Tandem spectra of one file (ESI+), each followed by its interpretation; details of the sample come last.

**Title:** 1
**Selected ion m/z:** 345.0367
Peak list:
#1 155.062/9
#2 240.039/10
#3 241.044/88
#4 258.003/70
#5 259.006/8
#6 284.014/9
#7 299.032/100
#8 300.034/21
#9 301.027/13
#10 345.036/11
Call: C16H13N2O3S2+; most likely C16H12N2O3S2 as [M+H]+. No structure assigned. Confidence 0.77. Retention 5.5 min.
Chance of each structure for C16H12N2O3S2 [M+H]+: COc1ccc2c(ccc3nc(C4=NC(C(=O)O)CS4)sc32)c1 (in silico), p=0.09; O=C(O)C1CSC(C2=NC3=CC(C=c4cc(O)ccc4=C3)S2)=N1, p=0.03; something else, p=0.88
Peak formulas, by exact mass: 241.044 C13H9N2OS+ (C3H4O2S lost); 258.003 C13H8NOS2+ (C3H5NO2 lost); 299.032 C15H11N2OS2+ (CH2O2 lost); 345.036 C16H13N2O3S2+ precursor

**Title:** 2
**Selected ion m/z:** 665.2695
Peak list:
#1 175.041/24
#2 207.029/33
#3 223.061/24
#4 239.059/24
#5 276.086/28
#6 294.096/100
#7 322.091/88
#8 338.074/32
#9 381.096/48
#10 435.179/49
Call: No annotation. Retention 4.6 min.

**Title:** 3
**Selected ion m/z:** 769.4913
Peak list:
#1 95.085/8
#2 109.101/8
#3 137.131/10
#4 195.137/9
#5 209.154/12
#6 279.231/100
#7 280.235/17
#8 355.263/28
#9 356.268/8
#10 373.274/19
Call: By mass alone: 109.101 C8H13+, 95.085 C7H11+. Retention 5.1 min.

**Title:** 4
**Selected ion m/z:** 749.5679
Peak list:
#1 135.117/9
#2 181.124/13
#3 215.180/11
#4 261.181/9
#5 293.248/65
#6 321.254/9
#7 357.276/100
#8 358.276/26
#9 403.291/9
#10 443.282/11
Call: Tentative composition C48H77O6+. Another ion of the same compound would help confirm this. Confidence 0.59. Retention 5.8 min.
Peak formulas, by exact mass: 135.117 C10H15+; 215.180 C16H23+; 293.248 C19H33O2+; 357.276 C24H37O2+

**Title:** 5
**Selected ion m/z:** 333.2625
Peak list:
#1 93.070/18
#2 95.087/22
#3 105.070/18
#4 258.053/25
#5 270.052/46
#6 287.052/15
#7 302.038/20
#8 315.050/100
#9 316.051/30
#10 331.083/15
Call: By mass alone: 105.070 C8H9+, 93.070 C7H9+. Retention 4.8 min.

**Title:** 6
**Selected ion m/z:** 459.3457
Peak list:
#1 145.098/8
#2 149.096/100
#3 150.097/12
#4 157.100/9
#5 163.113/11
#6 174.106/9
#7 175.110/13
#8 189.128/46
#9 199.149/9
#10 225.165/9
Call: Tentative composition C29H47O4+. Confidence 0.88. Retention 5.5 min.
Peak formulas, by exact mass: 149.096 C10H13O+; 189.128 C13H17O+

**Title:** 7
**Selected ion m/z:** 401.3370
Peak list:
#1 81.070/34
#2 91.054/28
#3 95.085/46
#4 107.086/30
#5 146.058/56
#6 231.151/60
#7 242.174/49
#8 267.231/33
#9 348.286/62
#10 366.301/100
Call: Neutral losses: H2O + NH3 to 366.301. By mass alone: 107.086 C8H11+, 95.085 C7H11+, 91.054 C7H7+, 81.070 C6H9+. Possible markers: 91.054 (benzyl or tropylium). Retention 4.9 min.

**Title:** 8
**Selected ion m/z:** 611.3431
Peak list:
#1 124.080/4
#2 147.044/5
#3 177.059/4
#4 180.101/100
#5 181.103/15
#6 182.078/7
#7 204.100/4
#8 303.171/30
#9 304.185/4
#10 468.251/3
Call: C33H47N4O7+; most likely C33H46N4O7 as [M+H]+. No structure assigned. Confidence 0.81. Retention 4.8 min.
Peak formulas, by exact mass: 147.044 C9H7O2+; 180.101 C10H14NO2+; 303.171 C17H23N2O3+; 304.185 C13H26N3O5+

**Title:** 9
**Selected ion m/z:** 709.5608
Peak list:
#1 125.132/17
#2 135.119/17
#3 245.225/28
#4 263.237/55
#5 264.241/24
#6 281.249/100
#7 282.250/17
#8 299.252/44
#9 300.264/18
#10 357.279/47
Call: By mass alone: 125.132 C9H17+. Retention 5.6 min.

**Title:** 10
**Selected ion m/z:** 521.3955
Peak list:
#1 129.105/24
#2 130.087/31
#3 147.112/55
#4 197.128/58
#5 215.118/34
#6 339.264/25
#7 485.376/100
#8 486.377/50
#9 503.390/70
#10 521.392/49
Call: Tentatively Lys-CDCA, CC(CCC(=O)NC(CCCCN)C(=O)O)C1CCC2C3C(O)CC4CC(O)CCC4(C)C3CCC12C or a related isomer (C30H52N2O5, [M+H]+). Class: Steroids and steroid derivatives. Confidence 0.58. Retention 5.1 min.
Chance of each structure for C30H52N2O5 [M+H]+: Lys-CDCA, CC(CCC(=O)NC(CCCCN)C(=O)O)C1CCC2C3C(O)CC4CC(O)CCC4(C)C3CCC12C, p=0.13; CC(CCC(=O)NCCCCC(N)C(=O)O)C1CCC2C3C(O)CC4CC(O)CCC4(C)C3CCC12C (in silico), p=0.06; CC(CCC(=O)NCCCCC(N)C(=O)O)C1CCC2C3CCC4CC(O)CCC4(C)C3CC(O)C12C, p=0.04; CC(CCC(=O)NCCCCC(N)C(=O)O)C1CCC2C3CC(O)C4CC(O)CCC4(C)C3CCC12C (in silico), p=0.04; something else, p=0.73
Peak formulas, by exact mass: 147.112 C6H15N2O2+; 197.128 C10H17N2O2+; 215.118 C13H15N2O+; 339.264 C19H35N2O3+ (C11H18O2 lost); 485.376 C30H49N2O3+ (2 H2O lost); 521.392 C30H53N2O5+ precursor

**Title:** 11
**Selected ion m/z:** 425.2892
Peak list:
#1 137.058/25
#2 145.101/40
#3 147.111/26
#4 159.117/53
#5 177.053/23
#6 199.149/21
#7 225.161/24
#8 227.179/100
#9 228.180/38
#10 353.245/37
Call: Tentative composition C24H41O6+. Confidence 0.80. Retention 4.7 min.
Peak formulas, by exact mass: 145.101 C11H13+; 159.117 C12H15+; 199.149 C15H19+; 227.179 C17H23+ (C7H18O6 lost); 353.245 C24H33O2+ (H8O4 lost)

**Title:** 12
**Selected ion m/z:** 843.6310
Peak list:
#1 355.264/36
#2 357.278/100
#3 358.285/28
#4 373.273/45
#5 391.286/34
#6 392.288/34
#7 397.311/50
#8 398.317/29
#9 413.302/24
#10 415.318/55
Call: Not annotated. Retention 5.9 min.

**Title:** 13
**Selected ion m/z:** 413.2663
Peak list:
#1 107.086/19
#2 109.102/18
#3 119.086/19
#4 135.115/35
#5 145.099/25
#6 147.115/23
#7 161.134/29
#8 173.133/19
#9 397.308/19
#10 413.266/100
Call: Ion formula C24H38NaO4+; adduct and structure open. Class: Steroids and steroid derivatives. Another ion of the same compound would help confirm this. Confidence 0.97. Retention 5.9 min.
Peak formulas, by exact mass: 107.086 C8H11+; 119.086 C9H11+; 173.133 C13H17+; 413.266 C24H38NaO4+ precursor

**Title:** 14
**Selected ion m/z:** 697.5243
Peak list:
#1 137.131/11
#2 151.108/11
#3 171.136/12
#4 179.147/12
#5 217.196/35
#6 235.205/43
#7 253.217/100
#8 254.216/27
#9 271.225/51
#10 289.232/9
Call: No annotation. Retention 5.0 min.

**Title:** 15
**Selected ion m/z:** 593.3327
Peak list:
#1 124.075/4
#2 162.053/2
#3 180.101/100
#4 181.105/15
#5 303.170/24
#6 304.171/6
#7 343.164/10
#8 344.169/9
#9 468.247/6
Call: Tentatively Urobilinogen, CCC1=C(C)C(Cc2[nH]c(Cc3[nH]c(CC4NC(=O)C(C)=C4CC)c(C)c3CCC(=O)O)c(CCC(=O)O)c2C)NC1=O (C33H44N4O6, [M+H]+). Class: Tetrapyrroles and derivatives. Confidence 0.65. Retention 5.5 min.
Chance of each structure for C33H44N4O6 [M+H]+: Urobilinogen, CCC1=C(C)C(Cc2[nH]c(Cc3[nH]c(CC4NC(=O)C(C)=C4CC)c(C)c3CCC(=O)O)c(CCC(=O)O)c2C)NC1=O, p=0.65; CCC1=C(C)C(Cc2[nH]c(Cc3[nH]c(CC4NC(=O)C(CC)=C4C)c(C)c3CCC(=O)O)c(CCC(=O)O)c2C)NC1=O, p=0.06; something else, p=0.29
Peak formulas, by exact mass: 124.075 C7H10NO+; 180.101 C10H14NO2+; 303.170 C17H23N2O3+; 304.171 C21H22NO+; 343.164 C19H23N2O4+; 468.247 C26H34N3O5+ (C7H11NO lost)

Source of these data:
Species: Mus musculus
Mass spectrometer: maXis
Preparation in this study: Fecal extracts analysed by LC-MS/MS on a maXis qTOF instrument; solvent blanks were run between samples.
Method: maXis qTOF, LC-MS/MS
Material: feces
Time: before antibiotics
Treatment: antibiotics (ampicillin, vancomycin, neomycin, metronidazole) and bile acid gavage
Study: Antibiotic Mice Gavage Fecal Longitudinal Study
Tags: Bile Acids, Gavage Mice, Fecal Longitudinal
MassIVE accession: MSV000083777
